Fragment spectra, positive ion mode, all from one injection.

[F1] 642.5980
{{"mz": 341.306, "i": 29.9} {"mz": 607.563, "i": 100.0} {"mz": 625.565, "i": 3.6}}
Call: Best ion formula, uncertain: C39H80NO5+. Retention 531 s.
Peak assignments: 341.306 = C21H41O3+; 607.563 = C39H75O4+

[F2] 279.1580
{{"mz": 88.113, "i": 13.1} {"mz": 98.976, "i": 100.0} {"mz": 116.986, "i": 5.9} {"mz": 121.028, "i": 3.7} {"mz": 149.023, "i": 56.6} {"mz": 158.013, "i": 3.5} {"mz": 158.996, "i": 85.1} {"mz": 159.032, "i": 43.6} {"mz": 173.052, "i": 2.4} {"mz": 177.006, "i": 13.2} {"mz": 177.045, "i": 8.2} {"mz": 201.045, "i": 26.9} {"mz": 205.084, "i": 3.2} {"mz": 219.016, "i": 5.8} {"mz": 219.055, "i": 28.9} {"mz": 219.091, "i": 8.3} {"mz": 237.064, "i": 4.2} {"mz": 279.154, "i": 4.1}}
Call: Probably not a sample metabolite as such: calcium adduct ion, CaC10H27N2O4+. Retention 536 s.

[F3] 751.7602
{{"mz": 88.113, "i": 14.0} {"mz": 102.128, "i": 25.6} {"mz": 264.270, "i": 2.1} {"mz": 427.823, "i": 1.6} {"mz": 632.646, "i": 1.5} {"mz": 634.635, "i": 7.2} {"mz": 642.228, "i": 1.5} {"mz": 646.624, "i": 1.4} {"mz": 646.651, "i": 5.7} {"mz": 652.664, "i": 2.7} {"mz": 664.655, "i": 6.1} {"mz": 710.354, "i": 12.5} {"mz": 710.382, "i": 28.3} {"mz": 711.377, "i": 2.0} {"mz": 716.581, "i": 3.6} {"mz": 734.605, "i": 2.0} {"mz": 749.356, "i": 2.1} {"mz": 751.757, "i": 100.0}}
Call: Fragments with one fitting formula: 102.128 C6H16N+, 88.113 C5H14N+. Retention 538 s.

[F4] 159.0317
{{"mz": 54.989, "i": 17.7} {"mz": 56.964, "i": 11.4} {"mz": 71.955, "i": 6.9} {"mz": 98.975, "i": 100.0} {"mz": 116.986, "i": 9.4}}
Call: Reads as inorganic or metal-containing ion. Retention 544 s.

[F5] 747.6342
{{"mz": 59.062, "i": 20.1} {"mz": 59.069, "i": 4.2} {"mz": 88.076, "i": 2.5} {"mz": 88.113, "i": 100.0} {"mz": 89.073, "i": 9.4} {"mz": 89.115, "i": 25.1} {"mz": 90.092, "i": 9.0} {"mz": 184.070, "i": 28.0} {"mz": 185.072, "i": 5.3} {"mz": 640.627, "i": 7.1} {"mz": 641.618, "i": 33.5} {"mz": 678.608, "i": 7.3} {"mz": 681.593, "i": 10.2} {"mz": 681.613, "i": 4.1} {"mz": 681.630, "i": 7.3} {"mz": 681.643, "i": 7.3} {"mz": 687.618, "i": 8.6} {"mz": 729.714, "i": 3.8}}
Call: Fragments with one fitting formula: 90.092 C4H12NO+, 88.113 C5H14N+. Retention 553 s.

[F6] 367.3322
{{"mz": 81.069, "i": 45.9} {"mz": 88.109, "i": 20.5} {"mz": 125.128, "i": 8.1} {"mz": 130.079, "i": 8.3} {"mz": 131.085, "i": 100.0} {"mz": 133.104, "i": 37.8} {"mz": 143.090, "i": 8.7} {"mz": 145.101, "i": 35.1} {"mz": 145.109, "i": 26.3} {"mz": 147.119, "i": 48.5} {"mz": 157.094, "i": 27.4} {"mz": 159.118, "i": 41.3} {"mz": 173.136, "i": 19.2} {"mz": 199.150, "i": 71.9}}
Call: Fragments with one fitting formula: 145.101 C11H13+, 131.085 C10H11+, 81.069 C6H9+. Retention 554 s.

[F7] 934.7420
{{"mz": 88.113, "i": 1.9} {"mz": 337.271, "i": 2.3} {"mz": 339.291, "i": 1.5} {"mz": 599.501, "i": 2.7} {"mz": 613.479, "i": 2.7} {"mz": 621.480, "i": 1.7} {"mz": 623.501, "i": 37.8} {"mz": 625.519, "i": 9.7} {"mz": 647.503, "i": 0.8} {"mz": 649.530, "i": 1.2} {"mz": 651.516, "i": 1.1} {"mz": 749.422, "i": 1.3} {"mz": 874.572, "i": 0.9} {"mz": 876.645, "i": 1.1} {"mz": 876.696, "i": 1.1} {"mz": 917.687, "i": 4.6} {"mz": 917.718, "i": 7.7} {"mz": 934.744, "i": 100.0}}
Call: Ion C59H100NO7+, likely [M+NH4]+ of C59H96O7; structure open. Likely class: Glycerolipids. Retention 574 s.
Peak assignments: 337.271 = C21H37O3+; 599.501 = C39H67O4+; 613.479 = C39H65O5+; 623.501 = C41H67O4+; 625.519 = C41H69O4+; 917.718 = C59H97O7+; 934.744 = C59H100NO7+ (precursor)

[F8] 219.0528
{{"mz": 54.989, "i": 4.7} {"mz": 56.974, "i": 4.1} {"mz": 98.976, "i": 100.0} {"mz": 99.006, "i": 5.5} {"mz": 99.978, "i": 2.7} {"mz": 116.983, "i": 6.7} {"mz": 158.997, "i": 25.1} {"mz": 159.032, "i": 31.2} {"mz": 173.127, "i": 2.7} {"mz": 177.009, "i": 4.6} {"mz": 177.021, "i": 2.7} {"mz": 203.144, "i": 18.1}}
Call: Reads as metal adduct ion. Retention 575 s.

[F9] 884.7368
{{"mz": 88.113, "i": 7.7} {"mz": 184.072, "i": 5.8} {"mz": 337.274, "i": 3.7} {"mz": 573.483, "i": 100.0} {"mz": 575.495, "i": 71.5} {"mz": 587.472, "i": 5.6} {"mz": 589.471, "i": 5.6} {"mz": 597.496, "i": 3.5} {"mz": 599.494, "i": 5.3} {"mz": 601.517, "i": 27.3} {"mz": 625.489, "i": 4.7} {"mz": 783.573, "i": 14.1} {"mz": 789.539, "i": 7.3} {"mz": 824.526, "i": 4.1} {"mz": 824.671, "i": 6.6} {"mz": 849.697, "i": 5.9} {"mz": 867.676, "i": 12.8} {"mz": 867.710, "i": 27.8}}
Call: Precursor loses NH3 to 867.710. Fragments with one fitting formula: 88.113 C5H14N+. Retention 576 s.

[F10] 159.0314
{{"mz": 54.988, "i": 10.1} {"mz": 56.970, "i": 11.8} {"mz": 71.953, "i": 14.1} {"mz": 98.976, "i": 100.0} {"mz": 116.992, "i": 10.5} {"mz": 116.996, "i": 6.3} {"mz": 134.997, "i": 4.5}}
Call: Reads as inorganic or metal-containing ion. Retention 583 s.

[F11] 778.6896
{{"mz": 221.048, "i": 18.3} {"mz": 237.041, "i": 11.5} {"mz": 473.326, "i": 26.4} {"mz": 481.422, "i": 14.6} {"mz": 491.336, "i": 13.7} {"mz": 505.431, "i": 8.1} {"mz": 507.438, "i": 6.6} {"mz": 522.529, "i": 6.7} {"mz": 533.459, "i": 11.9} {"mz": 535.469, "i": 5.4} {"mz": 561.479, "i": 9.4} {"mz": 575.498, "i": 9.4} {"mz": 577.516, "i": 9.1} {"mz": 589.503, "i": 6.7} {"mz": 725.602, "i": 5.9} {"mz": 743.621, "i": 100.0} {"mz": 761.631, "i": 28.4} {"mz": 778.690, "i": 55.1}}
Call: Ion formula C48H92NO6+; adduct and structure open. A better scan would help confirm this. Retention 583 s.

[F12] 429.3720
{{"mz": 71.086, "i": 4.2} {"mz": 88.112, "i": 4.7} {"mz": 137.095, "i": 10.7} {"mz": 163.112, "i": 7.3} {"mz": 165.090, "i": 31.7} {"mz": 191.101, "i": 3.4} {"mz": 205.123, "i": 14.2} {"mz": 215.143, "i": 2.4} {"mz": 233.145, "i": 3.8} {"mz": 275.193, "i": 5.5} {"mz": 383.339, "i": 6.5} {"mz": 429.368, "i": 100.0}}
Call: Fragments with one fitting formula: 163.112 C11H15O+, 88.112 C5H14N+, 71.086 C5H11+. Retention 588 s.

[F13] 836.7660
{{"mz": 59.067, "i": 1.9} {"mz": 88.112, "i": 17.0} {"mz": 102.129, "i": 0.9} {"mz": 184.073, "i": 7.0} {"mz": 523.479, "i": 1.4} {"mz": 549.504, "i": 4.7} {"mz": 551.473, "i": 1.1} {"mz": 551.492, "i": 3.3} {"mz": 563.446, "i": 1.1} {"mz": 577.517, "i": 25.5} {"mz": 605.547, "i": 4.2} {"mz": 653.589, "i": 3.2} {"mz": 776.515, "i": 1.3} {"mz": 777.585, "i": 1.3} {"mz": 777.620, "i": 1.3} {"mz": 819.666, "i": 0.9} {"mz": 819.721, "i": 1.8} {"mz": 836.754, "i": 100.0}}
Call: Best ion formula, uncertain: C52H102NO6+. Retention 588 s.
Peak assignments: 184.073 = C9H12O4+•; 577.517 = C37H69O4+; 605.547 = C39H73O4+

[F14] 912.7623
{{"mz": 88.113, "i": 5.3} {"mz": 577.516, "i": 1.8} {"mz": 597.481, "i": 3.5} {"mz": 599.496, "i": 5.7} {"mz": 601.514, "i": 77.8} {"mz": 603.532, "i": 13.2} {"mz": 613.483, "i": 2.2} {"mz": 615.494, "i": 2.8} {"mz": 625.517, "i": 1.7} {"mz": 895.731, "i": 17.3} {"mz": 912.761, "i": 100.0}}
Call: Best ion formula, uncertain: C57H102NO7+. Retention 589 s.
Peak assignments: 601.514 = C39H69O4+; 603.532 = C39H71O4+; 895.731 = C57H99O7+; 912.761 = C57H102NO7+ (precursor)

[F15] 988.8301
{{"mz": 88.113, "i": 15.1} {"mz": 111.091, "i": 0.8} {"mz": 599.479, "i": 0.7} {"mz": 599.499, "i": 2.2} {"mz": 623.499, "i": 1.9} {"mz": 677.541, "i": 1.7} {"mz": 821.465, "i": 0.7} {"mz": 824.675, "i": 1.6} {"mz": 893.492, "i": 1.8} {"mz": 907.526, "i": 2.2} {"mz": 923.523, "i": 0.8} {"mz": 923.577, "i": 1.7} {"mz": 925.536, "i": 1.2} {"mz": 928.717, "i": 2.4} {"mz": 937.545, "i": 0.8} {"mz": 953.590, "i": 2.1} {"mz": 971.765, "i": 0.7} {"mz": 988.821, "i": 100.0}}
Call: Fragments with one fitting formula: 111.091 C6H11N2+, 88.113 C5H14N+. Retention 592 s.

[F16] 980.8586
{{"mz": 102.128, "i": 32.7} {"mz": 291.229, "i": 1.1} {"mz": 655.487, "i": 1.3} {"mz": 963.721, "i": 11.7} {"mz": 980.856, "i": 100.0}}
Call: Best ion formula, uncertain: C63H114NO6+. A better scan would help confirm this. Retention 605 s.

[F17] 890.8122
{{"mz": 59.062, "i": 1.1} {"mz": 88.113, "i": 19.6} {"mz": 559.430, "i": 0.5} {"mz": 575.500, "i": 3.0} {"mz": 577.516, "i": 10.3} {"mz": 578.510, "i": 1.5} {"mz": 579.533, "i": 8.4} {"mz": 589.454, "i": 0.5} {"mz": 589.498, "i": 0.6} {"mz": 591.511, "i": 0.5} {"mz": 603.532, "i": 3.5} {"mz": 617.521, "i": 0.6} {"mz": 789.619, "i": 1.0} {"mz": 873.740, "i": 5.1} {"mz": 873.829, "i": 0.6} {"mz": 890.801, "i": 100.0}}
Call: Ion formula C56H108NO6+; adduct and structure open. A better scan would help confirm this. Retention 609 s.
Peak assignments: 575.500 = C37H67O4+; 577.516 = C37H69O4+; 578.510 = C36H68NO4+; 579.533 = C37H71O4+; 603.532 = C39H71O4+

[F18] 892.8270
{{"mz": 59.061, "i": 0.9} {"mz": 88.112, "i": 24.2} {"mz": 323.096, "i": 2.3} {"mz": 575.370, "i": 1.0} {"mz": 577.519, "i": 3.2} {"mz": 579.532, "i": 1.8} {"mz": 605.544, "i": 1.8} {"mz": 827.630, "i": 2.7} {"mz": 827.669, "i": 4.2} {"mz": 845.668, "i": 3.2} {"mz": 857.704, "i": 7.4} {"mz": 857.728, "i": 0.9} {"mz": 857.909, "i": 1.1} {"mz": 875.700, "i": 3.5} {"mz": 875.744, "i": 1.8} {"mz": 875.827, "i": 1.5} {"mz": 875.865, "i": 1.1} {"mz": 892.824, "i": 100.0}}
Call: Ion formula C56H110NO6+; adduct and structure open. A better scan would help confirm this. Retention 622 s.
Peak assignments: 577.519 = C37H69O4+; 579.532 = C37H71O4+; 892.824 = C56H110NO6+ (precursor)

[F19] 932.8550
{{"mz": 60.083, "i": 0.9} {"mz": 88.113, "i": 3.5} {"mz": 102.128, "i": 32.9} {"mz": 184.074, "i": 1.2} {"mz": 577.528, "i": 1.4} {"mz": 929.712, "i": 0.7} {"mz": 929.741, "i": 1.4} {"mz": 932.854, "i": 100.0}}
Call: Fragments with one fitting formula: 102.128 C6H16N+, 88.113 C5H14N+. Retention 624 s.

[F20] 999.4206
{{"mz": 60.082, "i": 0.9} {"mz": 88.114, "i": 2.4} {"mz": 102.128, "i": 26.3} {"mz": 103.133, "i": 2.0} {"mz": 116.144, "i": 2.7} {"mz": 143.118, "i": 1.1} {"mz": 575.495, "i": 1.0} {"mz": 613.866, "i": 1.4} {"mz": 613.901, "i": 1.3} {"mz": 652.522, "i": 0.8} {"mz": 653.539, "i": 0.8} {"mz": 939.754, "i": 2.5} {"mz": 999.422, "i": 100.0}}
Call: Fragments with one fitting formula: 116.144 C7H18N+, 102.128 C6H16N+. Retention 628 s.

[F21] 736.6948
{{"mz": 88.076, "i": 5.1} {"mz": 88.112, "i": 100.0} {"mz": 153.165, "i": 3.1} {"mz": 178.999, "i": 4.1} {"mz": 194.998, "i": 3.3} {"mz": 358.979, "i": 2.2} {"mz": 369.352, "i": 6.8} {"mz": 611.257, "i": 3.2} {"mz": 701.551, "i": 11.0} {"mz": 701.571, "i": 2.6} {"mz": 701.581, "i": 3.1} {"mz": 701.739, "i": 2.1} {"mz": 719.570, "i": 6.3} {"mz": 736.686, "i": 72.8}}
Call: Formula candidates: C50H90NO2+ 0.58. Fragments with one fitting formula: 88.112 C5H14N+, 88.076 C4H10NO+. Retention 643 s.

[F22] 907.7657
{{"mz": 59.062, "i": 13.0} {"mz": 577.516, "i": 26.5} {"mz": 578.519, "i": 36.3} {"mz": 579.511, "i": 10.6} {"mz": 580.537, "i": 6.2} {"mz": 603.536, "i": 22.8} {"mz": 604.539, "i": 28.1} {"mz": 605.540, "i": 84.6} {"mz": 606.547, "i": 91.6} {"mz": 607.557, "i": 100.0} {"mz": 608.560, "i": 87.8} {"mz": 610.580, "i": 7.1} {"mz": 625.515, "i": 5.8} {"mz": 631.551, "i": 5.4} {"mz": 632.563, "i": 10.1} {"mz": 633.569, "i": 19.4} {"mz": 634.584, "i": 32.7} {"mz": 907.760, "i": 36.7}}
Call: Best ion formula, uncertain: C57H104NaO6+. This ion alone may not settle the call. Retention 649 s.

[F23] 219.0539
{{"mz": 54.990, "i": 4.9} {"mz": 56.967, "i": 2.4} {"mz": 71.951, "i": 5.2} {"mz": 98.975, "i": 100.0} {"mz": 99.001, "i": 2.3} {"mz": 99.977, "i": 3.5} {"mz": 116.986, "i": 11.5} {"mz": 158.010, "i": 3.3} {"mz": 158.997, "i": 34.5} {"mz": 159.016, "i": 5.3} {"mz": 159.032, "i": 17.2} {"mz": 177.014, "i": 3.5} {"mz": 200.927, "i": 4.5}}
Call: Reads as metal adduct ion. Retention 675 s.

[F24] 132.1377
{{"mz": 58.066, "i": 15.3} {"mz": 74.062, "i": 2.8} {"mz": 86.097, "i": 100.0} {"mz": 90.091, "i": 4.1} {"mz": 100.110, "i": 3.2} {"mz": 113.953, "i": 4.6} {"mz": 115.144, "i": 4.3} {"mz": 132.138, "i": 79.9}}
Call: Ion formula C7H18NO+; adduct and structure open. A better scan would help confirm this. Retention 677 s.
Peak assignments: 86.097 = C5H12N+; 90.091 = C4H12NO+; 132.138 = C7H18NO+ (precursor)

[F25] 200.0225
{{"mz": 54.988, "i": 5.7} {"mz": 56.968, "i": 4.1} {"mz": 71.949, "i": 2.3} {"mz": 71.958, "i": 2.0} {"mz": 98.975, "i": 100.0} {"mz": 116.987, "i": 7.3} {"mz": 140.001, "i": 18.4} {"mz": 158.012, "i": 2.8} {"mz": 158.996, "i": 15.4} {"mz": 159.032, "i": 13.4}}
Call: Probably not a sample metabolite as such: calcium adduct ion, CaC6H10NO4+. Retention 680 s.

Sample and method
Species: Homo sapiens
Study design: Lipidomics of retinal exudates in Coats disease, comparing subretinal fluid and cyst/blood-derived material with plasma from patients and a control. Pooled plasma, lipid standards and experiment pools serve as quality and reference samples.
Sample: clinical group: Coats disease; material: plasma
Data set: Metabolomics Workbench ST000669 - GNPS - Characterization of Retinal Exudates in Coats Disease - lipid profile
